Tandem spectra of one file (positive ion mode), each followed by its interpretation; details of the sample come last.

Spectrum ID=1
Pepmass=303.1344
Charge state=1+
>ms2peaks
62.0189, 0.033;
70.0657, 0.031;
79.0214, 0.051;
123.0554, 0.167 "C6H7N2O+";
165.0069, 0.074;
195.0919, 0.361 "C13H11N2+";
207.0920, 0.051 "C14H11N2+ (loss of C2H8O4)";
224.9459, 0.046;
225.0111, 0.039;
241.0972, 0.062 "C14H13N2O2+ (loss of C2H6O2)";
267.1120, 0.029;
285.1237, 1.000 "C16H17N2O3+ (loss of H2O)";
285.1558, 0.031;
303.1343, 0.608 "precursor"
Assignment: [M+H]+ of C16H18N2O4; a weak lead is Aspergillspin B, OCC(O)C(O)CC(O)c1nccc2c1[nH]c1ccccc12 or something close to it. Estimated probability 0.51. Retention time: 0.7 min.
Possible structures for C16H18N2O4 [M+H]+ (probability): Aspergillspin B, OCC(O)C(O)CC(O)c1nccc2c1[nH]c1ccccc12 32% | none of these 68%

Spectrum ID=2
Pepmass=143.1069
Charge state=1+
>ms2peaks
55.0548, 0.171 "C4H7+ (loss of C4H8O2)";
70.0130, 0.326;
71.0495, 1.000 "C4H7O+ (loss of C4H8O)";
73.0651, 0.172 "C4H9O+ (loss of C4H6O)";
79.0182, 0.880;
83.0857, 0.167 "C6H11+ (loss of C2H4O2)";
85.0650, 0.614 "C5H9O+ (loss of C3H6O)";
88.0233, 0.310;
97.1013, 0.332 "C7H13+ (loss of CH2O2)";
107.0857, 0.656 "C8H11+ (loss of 2 H2O)";
114.1154, 0.154;
120.0238, 0.571;
125.0963, 0.551 "C8H13O+ (loss of H2O)";
143.1069, 0.233 "precursor"
Assignment: Ion C8H15O2+, likely [M+H]+ of C8H14O2; structure open. Estimated probability 0.83. Retention time: 1.6 min.

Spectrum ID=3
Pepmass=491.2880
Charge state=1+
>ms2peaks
70.0655, 0.615 "C4H8N+";
72.0813, 0.021;
136.0759, 0.176 "C8H10NO+";
183.1486, 0.015;
218.1190, 0.013;
229.1550, 1.000 "C11H21N2O3+";
235.1453, 0.104 "C13H19N2O2+";
263.1387, 0.015;
276.7133, 0.011;
458.1407, 0.013;
472.3684, 0.013
Assignment: Ion formula probably C25H39N4O6+. Estimated probability 0.89. Retention time: 4.3 min.

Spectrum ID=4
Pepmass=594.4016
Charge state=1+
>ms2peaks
50.9810, 0.059;
52.0414, 0.047;
70.0018, 0.052;
70.0659, 0.075 "C4H8N+";
84.0812, 0.168 "C5H10N+";
112.0759, 0.951 "C6H10NO+";
124.1125, 0.101 "C8H14N+";
144.9279, 0.079;
204.2548, 0.069;
238.7416, 0.060;
255.2133, 0.077;
482.5352, 0.079;
576.3898, 1.000 "C33H54NO7+ (loss of H2O)"
Assignment: Ion C33H56NO8+, likely [M+H]+ of C33H55NO8; structure open. Estimated probability 0.81. Retention time: 5.6 min.

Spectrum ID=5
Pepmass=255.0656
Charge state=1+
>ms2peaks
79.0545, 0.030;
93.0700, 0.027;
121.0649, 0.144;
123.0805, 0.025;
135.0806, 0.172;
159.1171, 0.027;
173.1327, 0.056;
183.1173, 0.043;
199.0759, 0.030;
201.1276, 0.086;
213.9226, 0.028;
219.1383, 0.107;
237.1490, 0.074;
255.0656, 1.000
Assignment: Ion formula probably C15H11O4+. Retention time: 6.9 min.

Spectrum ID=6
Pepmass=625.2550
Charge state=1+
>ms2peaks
93.0701, 0.070 "C7H9+";
103.0540, 0.048 "C8H7+";
121.0650, 1.000 "C8H9O+";
137.0594, 0.068 "C8H9O2+";
201.0547, 0.727 "C12H9O3+";
244.0614, 0.075 "C13H10NO4+";
265.0861, 0.097 "C17H13O3+";
280.7034, 0.042;
282.0873, 0.041;
297.1136, 0.078 "C18H17O4+";
323.0914, 0.139 "C19H15O5+";
364.1195, 0.113 "C21H18NO5+";
460.1788, 0.055;
488.1719, 0.396 "C28H26NO7+"
Assignment: [M+H]+ of C36H36N2O8; a weak lead is Cannabisin D, COc1cc(C2c3cc(O)c(OC)cc3C=C(C(=O)NCCc3ccc(O)cc3)C2C(=O)NCCc2ccc(O)cc2)ccc1O or something close to it. Estimated probability 0.51. Retention time: 7.7 min.
Possible structures for C36H36N2O8 [M+H]+ (probability): Cannabisin D, COc1cc(C2c3cc(O)c(OC)cc3C=C(C(=O)NCCc3ccc(O)cc3)C2C(=O)NCCc2ccc(O)cc2)ccc1O 32% | COc1cc(C2c3cc(O)c(OC)cc3C(=CC(=O)NCCc3ccc(O)cc3)C2C(=O)NCCc2ccc(O)cc2)ccc1O 8% | Grossamide or its isomer, COc1cc(C2Oc3c(OC)cc(C=CC(=O)NCCc4ccc(O)cc4)cc3C2C(=O)NCCc2ccc(O)cc2)ccc1O 6% | Heliotropamide, COc1cc(C=C2C(=O)N(CCc3ccc(O)cc3)C(c3ccc(O)c(OC)c3)C2C(=O)NCCc2ccc(O)cc2)ccc1O 3% | COc1cc(C=C(C(=O)NCCc2ccc(O)cc2)C(=Cc2ccc(O)c(OC)c2)C(=O)NCCc2ccc(O)cc2)ccc1O 3% | none of these 48%

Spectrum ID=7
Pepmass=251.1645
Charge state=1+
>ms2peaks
79.0546, 0.403 "C6H7+";
81.0702, 0.168 "C6H9+";
93.0700, 0.454 "C7H9+";
121.0649, 1.000 "C8H9O+";
123.0805, 0.154 "C8H11O+";
131.0854, 0.250 "C10H11+";
135.0806, 0.532 "C9H11O+";
159.1169, 0.350 "C12H15+ (loss of C3H8O3)";
173.1324, 0.615 "C13H17+ (loss of C2H6O3)";
183.1167, 0.258 "C14H15+ (loss of CH8O3)";
201.1275, 0.626 "C14H17O+ (loss of CH6O2)";
219.1382, 0.671 "C14H19O2+ (loss of CH4O)";
233.1534, 0.177 "C15H21O2+ (loss of H2O)";
251.1634, 0.488 "precursor"
Assignment: Ion formula C15H23O3+; adduct and structure open. A better scan would help confirm this. Estimated probability 0.97. Retention time: 8.1 min.

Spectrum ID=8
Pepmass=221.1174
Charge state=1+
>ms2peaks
57.0705, 0.151 "C4H9+";
81.0702, 0.256 "C6H9+";
95.0857, 0.329 "C7H11+";
109.1014, 0.141 "C8H13+";
139.9880, 0.209;
147.0802, 0.178 "C10H11O+ (loss of C3H6O2)";
151.0753, 0.133 "C9H11O2+ (loss of C4H6O)";
161.0966, 1.000 "C11H13O+ (loss of C2H4O2)";
165.0551, 0.389 "C9H9O3+ (loss of C4H8)";
165.0910, 0.141 "C10H13O2+ (loss of C3H4O)";
175.1120, 0.260 "C12H15O+ (loss of CH2O2)";
179.1068, 0.284 "C11H15O2+ (loss of C2H2O)";
203.1071, 0.272 "C13H15O2+ (loss of H2O)";
221.1178, 0.562 "precursor"
Assignment: Ion formula probably C13H17O3+. The call may need more than this one scan. Estimated probability 0.84. Retention time: 11.1 min.

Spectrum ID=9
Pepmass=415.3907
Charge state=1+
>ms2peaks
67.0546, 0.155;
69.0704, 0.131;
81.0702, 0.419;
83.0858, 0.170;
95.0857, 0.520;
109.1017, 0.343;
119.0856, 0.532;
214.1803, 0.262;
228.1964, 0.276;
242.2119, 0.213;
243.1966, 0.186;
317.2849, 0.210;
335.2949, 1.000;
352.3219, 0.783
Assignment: Candidate ion formulas, none certain: C24H51N2O3+, score 0.21. Small ions: 119.0856 C9H11+, 109.1017 C8H13+, 95.0857 C7H11+, 83.0858 C6H11+, 81.0702 C6H9+, 69.0704 C5H9+, 67.0546 C5H7+. Retention time: 11.2 min.

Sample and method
Mass spectrometer: Q Exactive
Material: Ketchup
Extract: methanol-water 1:1
Method: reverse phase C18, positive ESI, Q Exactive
Study: Burger ingredients common human diet
